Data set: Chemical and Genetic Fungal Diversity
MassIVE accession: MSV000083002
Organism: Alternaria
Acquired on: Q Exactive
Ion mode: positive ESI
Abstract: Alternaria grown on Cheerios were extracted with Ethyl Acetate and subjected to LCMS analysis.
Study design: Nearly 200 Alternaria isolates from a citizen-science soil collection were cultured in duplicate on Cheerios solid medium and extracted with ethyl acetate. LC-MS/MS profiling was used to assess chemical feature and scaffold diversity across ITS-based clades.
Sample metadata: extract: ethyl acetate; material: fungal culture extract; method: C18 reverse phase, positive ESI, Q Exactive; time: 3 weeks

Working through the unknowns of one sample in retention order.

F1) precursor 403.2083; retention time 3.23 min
151.036   1 / 163.036   3 C7H8NaO3+ / 245.151   55 C14H22NaO2+ (C7H10O4 lost) / 246.154   5 / 263.161   5 C14H24NaO3+ (C7H8O3 lost) / 264.164   1 / 339.192   2 C20H28NaO3+ (CH2O2 + H2O lost) / 357.203   2 / 367.188   1 / 385.197   46 C21H30NaO5+ (H2O lost) / 386.201   6 / 403.208   100 precursor
-> Likely formula C21H32O6 ([M+Na]+, ion C21H32NaO6+).

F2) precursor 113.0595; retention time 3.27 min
53.002   2 / 56.050   1 / 57.034   1 / 67.054   6 C5H7+ (CH2O2 lost) / 68.049   6 / 69.033   67 C4H5O+ (C2H4O lost) / 69.070   5 C5H9+ (CO2 lost) / 70.029   5 / 70.037   2 / 70.065   3 / 71.049   3 C4H7O+ (C2H2O lost) / 71.085   2 / 72.081   3 / 79.054   5 / 84.044   1 / 84.081   1 / 85.065   2 / 86.060   2 / 95.013   1 / 95.049   4 C6H7O+ (H2O lost) / 95.085   2 / 96.008   3 / 96.081   11 / 97.028   1 / 97.065   3 / 113.059   100 precursor
-> [M+H-H2O]+ of C6H10O3; best candidate, uncertain: (Hydroxyethyl)methacrylate, C=C(C)C(=O)OCCO.
Possible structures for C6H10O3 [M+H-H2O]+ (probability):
(Hydroxyethyl)methacrylate, C=C(C)C(=O)OCCO, p=0.67
something else, p=0.33

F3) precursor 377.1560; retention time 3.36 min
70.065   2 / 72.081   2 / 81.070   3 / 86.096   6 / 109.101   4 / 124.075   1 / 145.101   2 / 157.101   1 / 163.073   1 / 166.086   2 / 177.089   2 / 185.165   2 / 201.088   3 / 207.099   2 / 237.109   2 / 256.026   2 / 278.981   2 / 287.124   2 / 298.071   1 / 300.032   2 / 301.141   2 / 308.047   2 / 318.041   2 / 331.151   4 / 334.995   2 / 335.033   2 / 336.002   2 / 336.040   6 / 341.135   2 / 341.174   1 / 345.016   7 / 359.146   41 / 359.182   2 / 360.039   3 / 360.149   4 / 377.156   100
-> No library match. Formula: undetermined. Losses from the precursor: H2O to 359.146. Small ions: 109.101 C8H13+, 86.096 C5H12N+, 81.070 C6H9+, 70.065 C4H8N+.

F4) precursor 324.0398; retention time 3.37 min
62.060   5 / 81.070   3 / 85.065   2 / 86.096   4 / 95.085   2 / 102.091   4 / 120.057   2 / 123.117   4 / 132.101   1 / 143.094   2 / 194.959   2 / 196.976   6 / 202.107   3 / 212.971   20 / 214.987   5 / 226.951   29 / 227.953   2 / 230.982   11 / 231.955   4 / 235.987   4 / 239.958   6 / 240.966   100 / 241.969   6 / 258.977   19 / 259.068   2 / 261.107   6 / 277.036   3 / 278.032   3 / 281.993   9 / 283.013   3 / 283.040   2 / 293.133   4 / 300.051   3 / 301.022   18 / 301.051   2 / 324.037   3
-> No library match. Candidate ion formulas, none certain: C12H16Cl2NO5+ (score 0.14, explains 72%).

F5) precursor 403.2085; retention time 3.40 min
72.081   1 / 130.065   2 / 132.080   1 / 159.091   5 / 170.060   2 / 186.127   2 / 187.086   2 / 201.055   1 / 213.139   1 / 241.133   4 / 245.151   4 C14H22NaO2+ (C7H10O4 lost) / 258.160   7 / 262.149   1 / 263.161   30 C14H24NaO3+ (C7H8O3 lost) / 264.164   2 / 286.154   2 / 323.055   1 / 325.071   1 / 357.204   1 / 367.151   2 / 385.161   4 / 385.200   3 / 386.204   1 / 403.210   100 precursor
-> Likely formula C21H32O6 ([M+Na]+, ion C21H32NaO6+).

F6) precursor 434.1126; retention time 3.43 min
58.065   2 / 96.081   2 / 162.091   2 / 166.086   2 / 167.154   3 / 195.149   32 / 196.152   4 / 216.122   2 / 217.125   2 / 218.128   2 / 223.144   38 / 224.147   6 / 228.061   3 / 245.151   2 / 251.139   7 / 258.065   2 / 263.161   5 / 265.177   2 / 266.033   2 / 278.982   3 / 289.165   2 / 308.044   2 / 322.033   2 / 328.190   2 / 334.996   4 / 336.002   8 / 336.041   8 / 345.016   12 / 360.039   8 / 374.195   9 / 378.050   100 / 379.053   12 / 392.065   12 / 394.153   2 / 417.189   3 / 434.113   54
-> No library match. Formula: undetermined. Losses from the precursor: C3H6 to 392.065, C4H8 to 378.050.

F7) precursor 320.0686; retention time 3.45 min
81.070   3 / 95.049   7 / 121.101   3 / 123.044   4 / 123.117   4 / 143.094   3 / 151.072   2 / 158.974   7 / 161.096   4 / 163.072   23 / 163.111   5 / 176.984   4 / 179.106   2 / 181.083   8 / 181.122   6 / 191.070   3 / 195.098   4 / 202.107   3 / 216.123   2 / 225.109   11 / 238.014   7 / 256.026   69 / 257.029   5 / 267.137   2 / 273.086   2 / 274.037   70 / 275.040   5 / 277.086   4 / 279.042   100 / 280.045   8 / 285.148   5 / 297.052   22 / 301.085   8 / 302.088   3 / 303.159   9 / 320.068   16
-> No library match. Formula: undetermined. Small ions: 95.049 C6H7O+.

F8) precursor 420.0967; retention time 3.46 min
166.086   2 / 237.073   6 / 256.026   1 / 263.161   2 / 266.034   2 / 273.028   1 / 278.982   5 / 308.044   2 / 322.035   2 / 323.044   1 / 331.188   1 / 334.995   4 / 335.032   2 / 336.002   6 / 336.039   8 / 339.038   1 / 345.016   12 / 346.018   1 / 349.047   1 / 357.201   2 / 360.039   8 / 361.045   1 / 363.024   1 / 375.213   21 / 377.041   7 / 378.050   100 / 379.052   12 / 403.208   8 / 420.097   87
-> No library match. Candidate ion formulas, none certain: C21H18F3NO3P+ (score 0.89, explains 75%). If C21H18F3NO3P+: peaks explained: 378.050 C18H12F3NO3P+, 336.002 C15H6F3NO3P+. Losses from the precursor: C3H6 to 378.050.
